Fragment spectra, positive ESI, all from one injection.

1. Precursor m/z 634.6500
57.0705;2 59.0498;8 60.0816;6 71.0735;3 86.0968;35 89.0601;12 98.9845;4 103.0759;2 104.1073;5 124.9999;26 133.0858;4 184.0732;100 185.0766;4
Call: By mass alone: 89.0601 C4H9O2+, 86.0968 C5H12N+, 60.0816 C3H10N+, 59.0498 C3H7O+. Observed at 485 s.

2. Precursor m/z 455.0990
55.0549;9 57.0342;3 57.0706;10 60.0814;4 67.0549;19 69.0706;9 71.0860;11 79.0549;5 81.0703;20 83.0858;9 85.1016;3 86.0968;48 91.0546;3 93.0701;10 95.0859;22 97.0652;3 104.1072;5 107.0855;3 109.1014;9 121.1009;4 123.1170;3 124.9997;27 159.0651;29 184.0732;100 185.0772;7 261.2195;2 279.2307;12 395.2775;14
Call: By mass alone: 109.1014 C8H13+, 95.0859 C7H11+, 93.0701 C7H9+, 86.0968 C5H12N+, 83.0858 C6H11+, 81.0703 C6H9+, 71.0860 C5H11+, 69.0706 C5H9+, 67.0549 C5H7+, 57.0706 C4H9+, 55.0549 C4H7+. Observed at 485 s.

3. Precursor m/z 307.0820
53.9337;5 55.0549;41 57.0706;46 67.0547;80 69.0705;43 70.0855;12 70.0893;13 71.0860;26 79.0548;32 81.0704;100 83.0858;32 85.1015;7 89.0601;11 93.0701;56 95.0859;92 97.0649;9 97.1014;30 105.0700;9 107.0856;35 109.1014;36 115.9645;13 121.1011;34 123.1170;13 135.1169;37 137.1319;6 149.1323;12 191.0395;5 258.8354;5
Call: Formula candidates: C15H15O7+ (88% of fragment height). Under C15H15O7+: main product ions: 107.0856 C8H11+, 105.0700 C8H9+, 97.0649 C6H9O+, 95.0859 C7H11+, 93.0701 C7H9+, 89.0601 C4H9O2+, 81.0704 C6H9+, 79.0548 C6H7+, 69.0705 C5H9+, 67.0547 C5H7+, 57.0706 C4H9+, 55.0549 C4H7+. Observed at 485 s.

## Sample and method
Source: Papio
Mass spectrometer: Q Exactive
Preparation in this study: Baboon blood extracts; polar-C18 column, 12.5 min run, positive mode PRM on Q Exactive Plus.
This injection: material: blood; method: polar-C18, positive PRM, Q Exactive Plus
Project: Massive UTEP BB Pos PRM 04192019
